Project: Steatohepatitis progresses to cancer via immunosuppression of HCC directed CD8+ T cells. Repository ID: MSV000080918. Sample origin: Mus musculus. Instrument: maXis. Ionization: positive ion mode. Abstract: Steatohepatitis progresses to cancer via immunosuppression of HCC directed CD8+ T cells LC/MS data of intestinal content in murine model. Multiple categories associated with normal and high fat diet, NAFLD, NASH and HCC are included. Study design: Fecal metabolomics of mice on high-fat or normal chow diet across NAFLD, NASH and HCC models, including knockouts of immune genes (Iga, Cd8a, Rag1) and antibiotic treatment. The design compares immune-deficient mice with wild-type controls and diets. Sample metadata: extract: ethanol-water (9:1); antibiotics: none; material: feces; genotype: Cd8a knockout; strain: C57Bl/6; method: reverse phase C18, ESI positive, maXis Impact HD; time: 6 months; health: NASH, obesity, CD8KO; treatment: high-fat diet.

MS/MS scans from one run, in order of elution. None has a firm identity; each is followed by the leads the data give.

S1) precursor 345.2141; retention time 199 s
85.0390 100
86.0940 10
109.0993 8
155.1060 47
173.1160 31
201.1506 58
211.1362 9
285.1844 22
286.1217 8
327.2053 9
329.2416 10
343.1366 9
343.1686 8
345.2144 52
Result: Ranked ion formulas (unconfirmed): C15H29N4O5+ 0.12. Small ions: 85.0390 C3H5N2O+.

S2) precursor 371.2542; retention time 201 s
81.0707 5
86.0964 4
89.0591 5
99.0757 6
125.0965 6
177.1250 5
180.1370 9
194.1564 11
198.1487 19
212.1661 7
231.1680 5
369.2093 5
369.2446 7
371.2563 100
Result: Small ions: 89.0591 C4H9O2+, 86.0964 C5H12N+, 81.0707 C6H9+.

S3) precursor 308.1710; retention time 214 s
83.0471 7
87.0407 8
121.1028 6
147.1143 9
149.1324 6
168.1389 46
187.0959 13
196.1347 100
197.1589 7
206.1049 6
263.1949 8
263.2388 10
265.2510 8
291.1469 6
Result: Ranked ion formulas (unconfirmed): C13H26NO7+ 0.59; C17H26NO2S+ 0.09. Top candidate: [M+NH4]+ of C13H22O7. If C13H26NO7+: fragments: 291.1469 C13H23O7+, 196.1347 C11H18NO2+, 187.0959 C9H15O4+, 168.1389 C10H18NO+, 149.1324 C11H17+, 121.1028 C9H13+.

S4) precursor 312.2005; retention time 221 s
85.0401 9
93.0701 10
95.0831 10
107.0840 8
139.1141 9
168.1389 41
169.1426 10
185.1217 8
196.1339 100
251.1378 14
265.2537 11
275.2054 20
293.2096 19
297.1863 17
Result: Tentative composition C16H27N2O4+. The selected precursor is its M+1 isotope peak. Confidence 0.67.

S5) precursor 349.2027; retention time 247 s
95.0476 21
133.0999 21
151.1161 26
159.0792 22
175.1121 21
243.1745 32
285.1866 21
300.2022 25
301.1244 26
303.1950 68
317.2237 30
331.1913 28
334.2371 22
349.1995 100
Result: C20H29O5+; most likely C20H28O5 as [M+H]+. No structure assigned.

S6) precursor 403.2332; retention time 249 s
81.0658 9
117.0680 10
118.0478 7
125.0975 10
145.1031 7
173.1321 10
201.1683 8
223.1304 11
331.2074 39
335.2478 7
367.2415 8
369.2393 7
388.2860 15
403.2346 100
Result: Small ions: 125.0975 C8H13O+.

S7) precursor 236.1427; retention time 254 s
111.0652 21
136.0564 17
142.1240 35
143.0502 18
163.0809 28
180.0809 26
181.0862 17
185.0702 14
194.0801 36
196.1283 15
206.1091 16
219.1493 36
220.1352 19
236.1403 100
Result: Losses from the precursor: C4H8 to 180.0809. Small ions: 142.1240 C8H16NO+.

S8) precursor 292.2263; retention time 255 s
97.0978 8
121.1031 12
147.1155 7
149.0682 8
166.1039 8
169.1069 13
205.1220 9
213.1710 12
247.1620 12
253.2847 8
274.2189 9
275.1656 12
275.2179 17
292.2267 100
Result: Ion formula C18H30NO2+; adduct and structure open. This scan alone may not settle the call.

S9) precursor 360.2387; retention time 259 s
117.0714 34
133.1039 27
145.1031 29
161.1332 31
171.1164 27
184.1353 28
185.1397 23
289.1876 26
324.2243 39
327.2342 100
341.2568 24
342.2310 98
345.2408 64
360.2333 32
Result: Small ions: 161.1332 C12H17+, 117.0714 C9H9+.

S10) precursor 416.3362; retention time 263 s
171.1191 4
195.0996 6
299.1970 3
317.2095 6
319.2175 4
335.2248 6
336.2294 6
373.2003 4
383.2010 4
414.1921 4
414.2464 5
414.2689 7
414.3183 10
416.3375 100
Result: No confident match or formula.

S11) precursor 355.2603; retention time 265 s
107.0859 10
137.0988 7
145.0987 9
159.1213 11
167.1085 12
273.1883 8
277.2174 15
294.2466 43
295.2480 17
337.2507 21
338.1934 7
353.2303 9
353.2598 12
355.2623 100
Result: Tentative composition C24H35O2+. This scan alone may not settle the call.

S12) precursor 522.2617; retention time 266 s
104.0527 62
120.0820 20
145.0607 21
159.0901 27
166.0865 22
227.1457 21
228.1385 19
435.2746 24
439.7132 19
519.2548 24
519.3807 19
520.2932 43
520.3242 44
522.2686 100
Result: Small ions: 120.0820 C8H10N+.

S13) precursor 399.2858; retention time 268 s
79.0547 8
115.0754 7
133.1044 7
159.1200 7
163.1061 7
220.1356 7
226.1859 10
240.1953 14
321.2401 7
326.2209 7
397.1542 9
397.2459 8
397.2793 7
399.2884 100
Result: Losses from the precursor: C6H6 to 321.2401. Small ions: 79.0547 C6H7+.

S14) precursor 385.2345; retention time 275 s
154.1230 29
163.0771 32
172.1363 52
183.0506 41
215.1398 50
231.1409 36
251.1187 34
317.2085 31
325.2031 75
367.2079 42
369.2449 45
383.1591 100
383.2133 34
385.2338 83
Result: Tentative composition C22H34NaO4+. This ion alone may not settle the call. Much of the strong signal is not assigned to this ion.

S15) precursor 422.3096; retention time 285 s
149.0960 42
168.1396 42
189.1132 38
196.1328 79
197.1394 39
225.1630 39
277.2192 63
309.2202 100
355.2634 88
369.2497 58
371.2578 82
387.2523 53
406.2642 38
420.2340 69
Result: Small ions: 168.1396 C10H18NO+.

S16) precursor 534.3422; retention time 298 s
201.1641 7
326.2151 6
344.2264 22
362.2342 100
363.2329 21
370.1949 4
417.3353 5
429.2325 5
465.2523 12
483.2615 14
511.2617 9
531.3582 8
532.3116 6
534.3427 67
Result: Tentative composition C30H48NO7+. This ion alone may not settle the call. Confidence 0.60.
Peaks:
201.1641 C15H21+
326.2151 C21H28NO2+
362.2342 C21H32NO4+ loss of C9H16O3
417.3353 C27H45O3+ loss of C3H3NO4
534.3427 precursor

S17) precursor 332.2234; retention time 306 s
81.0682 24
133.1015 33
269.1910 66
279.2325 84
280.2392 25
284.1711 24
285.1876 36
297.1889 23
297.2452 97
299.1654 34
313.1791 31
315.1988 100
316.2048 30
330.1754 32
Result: Tentative composition C20H30NO3+.

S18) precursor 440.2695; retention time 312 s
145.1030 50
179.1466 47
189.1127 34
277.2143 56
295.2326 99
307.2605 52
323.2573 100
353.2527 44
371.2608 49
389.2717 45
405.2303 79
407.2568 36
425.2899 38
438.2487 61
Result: Losses from the precursor: H2O + NH3 to 405.2303.

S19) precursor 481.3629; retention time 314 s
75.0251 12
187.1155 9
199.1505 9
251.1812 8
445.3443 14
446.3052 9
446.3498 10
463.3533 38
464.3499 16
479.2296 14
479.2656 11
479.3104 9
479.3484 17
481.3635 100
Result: Losses from the precursor: H2O to 463.3533, 2 H2O to 445.3443.

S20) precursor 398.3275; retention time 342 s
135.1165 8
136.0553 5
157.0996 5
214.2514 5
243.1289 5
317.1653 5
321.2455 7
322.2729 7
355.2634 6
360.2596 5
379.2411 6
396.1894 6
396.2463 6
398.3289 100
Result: Tentative composition C23H44NO4+.

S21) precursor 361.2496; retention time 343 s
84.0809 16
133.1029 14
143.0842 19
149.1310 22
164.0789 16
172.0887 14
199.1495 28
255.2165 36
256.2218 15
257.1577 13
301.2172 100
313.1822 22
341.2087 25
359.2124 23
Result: Small ions: 84.0809 C5H10N+.

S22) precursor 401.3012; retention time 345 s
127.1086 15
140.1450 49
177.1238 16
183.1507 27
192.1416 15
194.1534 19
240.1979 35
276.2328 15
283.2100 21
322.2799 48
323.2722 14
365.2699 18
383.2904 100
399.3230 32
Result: Losses from the precursor: H2O to 383.2904. Small ions: 140.1450 C9H18N+.

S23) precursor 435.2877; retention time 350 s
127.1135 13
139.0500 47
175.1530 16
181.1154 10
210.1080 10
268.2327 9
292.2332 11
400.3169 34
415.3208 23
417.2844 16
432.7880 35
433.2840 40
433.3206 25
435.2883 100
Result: Tentative composition C27H40NaO3+. This ion alone may not settle the call. Much of the strong signal is not assigned to this ion.

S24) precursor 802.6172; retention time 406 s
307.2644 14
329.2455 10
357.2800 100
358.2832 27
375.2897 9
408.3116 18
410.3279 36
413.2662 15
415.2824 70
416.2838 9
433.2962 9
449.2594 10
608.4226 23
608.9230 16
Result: Tentative composition C48H84NO8+. This ion alone may not settle the call. Confidence 0.89.
Peaks:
307.2644 C20H35O2+
329.2455 C22H33O2+
357.2800 C24H37O2+
375.2897 C24H39O3+
408.3116 C24H42NO4+
410.3279 C24H44NO4+
413.2662 C26H37O4+
415.2824 C26H39O4+
433.2962 C26H41O5+

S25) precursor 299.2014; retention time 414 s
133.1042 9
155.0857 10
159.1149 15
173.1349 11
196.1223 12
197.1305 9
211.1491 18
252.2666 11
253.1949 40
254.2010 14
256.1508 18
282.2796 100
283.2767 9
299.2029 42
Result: Tentative composition C20H27O2+. Much of the strong signal is not assigned to this ion.

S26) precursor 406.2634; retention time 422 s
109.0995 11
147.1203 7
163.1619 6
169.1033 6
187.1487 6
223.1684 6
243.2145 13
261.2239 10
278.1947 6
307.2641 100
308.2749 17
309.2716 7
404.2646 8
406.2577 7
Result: Tentative composition C20H40NO5S+. Confidence 0.61.
Peaks:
147.1203 C8H19S+
187.1487 C14H19+
223.1684 C14H23O2+ loss of C6H17NO3S
243.2145 C15H31S+ loss of C5H9NO5
307.2641 C20H35O2+ loss of H5NO3S

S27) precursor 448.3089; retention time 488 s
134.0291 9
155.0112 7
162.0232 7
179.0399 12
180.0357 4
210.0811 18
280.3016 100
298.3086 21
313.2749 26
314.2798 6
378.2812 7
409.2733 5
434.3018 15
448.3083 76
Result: C23H46NO5S+; most likely C23H45NO5S as [M+H]+. No structure assigned. This scan alone may not settle the call. Confidence 0.78.
Peaks:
162.0232 C5H8NO3S+
210.0811 C7H16NO4S+
280.3016 C19H38N+ loss of C4H8O5S
298.3086 C19H40NO+ loss of C4H6O4S
313.2749 C19H37O3+ loss of C4H9NO2S
448.3083 precursor

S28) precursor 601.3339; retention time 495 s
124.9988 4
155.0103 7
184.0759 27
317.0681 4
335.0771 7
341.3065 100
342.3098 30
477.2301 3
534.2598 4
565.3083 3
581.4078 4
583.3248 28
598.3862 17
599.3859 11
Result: Probably LPI 18:0, C27H53O12P, as [M+H]+. Confidence 0.78.
Peaks:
155.0103 C3H8O5P+
335.0771 C9H20O11P+
341.3065 C21H41O3+
583.3248 C27H52O11P+ loss of H2O

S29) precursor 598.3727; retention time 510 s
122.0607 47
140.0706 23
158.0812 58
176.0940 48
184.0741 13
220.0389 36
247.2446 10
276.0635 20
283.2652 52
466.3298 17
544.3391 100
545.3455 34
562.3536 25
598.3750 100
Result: Losses from the precursor: 2 H2O to 562.3536, 3 H2O to 544.3391, C5H8O4 to 466.3298.
